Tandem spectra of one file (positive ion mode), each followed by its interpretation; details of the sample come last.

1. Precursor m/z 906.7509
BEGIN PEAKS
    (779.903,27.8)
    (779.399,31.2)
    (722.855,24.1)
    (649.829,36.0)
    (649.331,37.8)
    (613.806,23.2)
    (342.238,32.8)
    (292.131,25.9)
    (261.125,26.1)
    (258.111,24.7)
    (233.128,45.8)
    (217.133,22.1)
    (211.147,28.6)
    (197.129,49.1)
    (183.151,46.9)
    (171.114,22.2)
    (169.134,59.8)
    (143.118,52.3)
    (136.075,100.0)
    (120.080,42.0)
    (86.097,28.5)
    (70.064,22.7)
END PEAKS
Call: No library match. No confident formula. Low-mass fragments fit 136.075 C8H10NO+, 120.080 C8H10N+, 86.097 C5H12N+, 70.064 C4H8N+. Possible markers: 136.075 (tyrosine immonium), 120.080 (phenylalanine immonium), 86.097 (leucine or isoleucine immonium). tR 315 s.

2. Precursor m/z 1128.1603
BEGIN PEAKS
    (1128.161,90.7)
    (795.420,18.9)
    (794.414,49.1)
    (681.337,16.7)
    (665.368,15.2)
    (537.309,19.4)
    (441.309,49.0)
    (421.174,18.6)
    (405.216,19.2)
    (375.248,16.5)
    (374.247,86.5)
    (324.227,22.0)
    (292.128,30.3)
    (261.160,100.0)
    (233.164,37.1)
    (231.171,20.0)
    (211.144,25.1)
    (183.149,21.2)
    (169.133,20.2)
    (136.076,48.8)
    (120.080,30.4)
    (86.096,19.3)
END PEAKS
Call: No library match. No confident formula. Low-mass fragments fit 169.133 C9H17N2O+, 120.080 C8H10N+, 86.096 C5H12N+. Possible markers: 120.080 (phenylalanine immonium), 86.096 (leucine or isoleucine immonium). tR 315 s.

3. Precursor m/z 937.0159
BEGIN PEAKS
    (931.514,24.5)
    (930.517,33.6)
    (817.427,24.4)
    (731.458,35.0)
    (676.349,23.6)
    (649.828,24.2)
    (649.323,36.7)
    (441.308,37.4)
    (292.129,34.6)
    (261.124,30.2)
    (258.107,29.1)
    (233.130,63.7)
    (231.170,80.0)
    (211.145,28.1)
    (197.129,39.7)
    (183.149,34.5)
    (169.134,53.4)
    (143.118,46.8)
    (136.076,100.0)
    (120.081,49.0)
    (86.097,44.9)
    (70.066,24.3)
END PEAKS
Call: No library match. No confident formula. Low-mass fragments fit 120.081 C8H10N+, 86.097 C5H12N+. Possible markers: 120.081 (phenylalanine immonium), 86.097 (leucine or isoleucine immonium). tR 318 s.

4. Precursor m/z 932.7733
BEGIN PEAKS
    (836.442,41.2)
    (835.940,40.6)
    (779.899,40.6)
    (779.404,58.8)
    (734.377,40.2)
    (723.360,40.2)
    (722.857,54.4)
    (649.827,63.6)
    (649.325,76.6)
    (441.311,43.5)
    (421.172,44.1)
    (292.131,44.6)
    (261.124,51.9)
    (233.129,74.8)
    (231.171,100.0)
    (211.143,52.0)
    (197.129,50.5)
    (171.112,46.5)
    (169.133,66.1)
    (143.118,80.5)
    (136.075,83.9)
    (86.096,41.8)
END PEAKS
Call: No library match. No confident formula. Low-mass fragments fit 169.133 C9H17N2O+, 143.118 C7H15N2O+, 86.096 C5H12N+. Possible markers: 86.096 (leucine or isoleucine immonium). tR 318 s.

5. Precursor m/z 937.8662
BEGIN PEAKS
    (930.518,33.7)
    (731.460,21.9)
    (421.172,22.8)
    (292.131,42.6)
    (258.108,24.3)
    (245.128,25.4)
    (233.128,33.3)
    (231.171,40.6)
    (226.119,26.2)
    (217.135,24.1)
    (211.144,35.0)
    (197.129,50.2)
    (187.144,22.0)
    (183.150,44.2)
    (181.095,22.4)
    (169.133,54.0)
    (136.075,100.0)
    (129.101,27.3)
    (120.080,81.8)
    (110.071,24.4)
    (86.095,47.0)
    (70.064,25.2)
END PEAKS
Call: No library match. No confident formula. Low-mass fragments fit 169.133 C9H17N2O+, 136.075 C8H10NO+, 120.080 C8H10N+, 86.095 C5H12N+, 70.064 C4H8N+. Possible markers: 136.075 (tyrosine immonium), 120.080 (phenylalanine immonium), 86.095 (leucine or isoleucine immonium). tR 319 s.

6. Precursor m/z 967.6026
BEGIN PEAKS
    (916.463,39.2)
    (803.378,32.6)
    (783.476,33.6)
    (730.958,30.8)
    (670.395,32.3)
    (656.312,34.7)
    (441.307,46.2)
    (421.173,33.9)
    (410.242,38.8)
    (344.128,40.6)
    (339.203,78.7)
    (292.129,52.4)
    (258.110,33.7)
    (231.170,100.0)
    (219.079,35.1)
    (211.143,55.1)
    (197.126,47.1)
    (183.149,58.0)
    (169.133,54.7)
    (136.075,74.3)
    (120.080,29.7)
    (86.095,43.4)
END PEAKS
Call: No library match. No confident formula. Low-mass fragments fit 169.133 C9H17N2O+, 136.075 C8H10NO+, 120.080 C8H10N+, 86.095 C5H12N+. Possible markers: 136.075 (tyrosine immonium), 120.080 (phenylalanine immonium), 86.095 (leucine or isoleucine immonium). tR 332 s.

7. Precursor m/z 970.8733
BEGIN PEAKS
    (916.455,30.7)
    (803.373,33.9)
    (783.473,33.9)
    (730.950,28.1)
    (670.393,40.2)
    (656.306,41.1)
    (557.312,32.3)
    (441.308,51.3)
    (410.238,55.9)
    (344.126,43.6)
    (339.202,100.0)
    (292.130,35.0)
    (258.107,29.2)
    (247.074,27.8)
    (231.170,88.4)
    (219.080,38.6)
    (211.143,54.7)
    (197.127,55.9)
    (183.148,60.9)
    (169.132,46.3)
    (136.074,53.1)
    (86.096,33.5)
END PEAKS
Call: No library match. No confident formula. Low-mass fragments fit 169.132 C9H17N2O+, 86.096 C5H12N+. Possible markers: 86.096 (leucine or isoleucine immonium). tR 333 s.

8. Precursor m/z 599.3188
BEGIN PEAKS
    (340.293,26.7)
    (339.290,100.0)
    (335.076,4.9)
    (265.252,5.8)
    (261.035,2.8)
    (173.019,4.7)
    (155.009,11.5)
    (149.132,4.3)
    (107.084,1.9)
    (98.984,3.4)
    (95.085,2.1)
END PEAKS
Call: Ion formula C27H52O12P+; adduct and structure open. tR 413 s.

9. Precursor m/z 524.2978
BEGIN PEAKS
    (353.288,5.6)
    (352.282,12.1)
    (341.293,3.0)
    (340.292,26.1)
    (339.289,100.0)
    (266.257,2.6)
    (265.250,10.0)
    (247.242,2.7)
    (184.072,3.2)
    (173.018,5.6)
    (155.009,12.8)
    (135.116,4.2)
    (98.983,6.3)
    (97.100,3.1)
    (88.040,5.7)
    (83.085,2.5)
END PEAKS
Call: A weak lead: LPS 18:1, C24H46NO9P, [M+H]+. tR 419 s.

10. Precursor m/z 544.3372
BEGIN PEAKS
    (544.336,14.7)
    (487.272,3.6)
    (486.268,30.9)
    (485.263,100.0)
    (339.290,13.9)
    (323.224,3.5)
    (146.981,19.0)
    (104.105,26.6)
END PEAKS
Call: Ion formula C26H52NNaO7P+; adduct and structure open. tR 430 s.

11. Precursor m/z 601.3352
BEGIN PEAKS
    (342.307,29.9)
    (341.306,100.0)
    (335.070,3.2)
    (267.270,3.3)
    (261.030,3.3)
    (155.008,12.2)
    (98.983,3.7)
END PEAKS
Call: Ion formula C27H54O12P+; adduct and structure open. A better scan would help confirm this. tR 439 s.

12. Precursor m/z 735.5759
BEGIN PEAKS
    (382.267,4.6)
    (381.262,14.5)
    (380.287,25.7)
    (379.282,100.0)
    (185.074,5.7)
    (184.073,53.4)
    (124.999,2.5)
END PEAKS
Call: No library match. Ranked ion formulas (unconfirmed): C42H80NaO8+, score 0.18. tR 516 s.

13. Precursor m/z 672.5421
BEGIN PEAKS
    (654.527,9.7) "C38H72NO7+ (H2O lost)"
    (493.479,5.8)
    (492.474,17.5) "C32H62NO2+ (C6H12O6 lost)"
    (489.396,6.6)
    (474.473,5.5)
    (265.271,7.4)
    (264.269,29.5)
    (254.244,9.3)
    (237.240,30.1)
    (236.236,100.0) "C16H30N+"
    (224.238,12.5)
    (184.071,28.3)
    (146.979,5.7)
END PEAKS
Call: Likely the lipid HexCer 32:1;O2 (C38H73NO8, [M+H]+). tR 592 s.

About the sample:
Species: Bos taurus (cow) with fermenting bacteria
Instrument: maXis
Study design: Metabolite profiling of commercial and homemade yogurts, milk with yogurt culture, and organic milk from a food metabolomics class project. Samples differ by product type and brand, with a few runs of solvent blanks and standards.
Run details: method: C18 reverse phase, positive ESI, maXis Impact; material: milk with yogurt culture; extract: ethanol-water (19:1); brand: homemade (Horizon milk + Voskos yogurt)
Project: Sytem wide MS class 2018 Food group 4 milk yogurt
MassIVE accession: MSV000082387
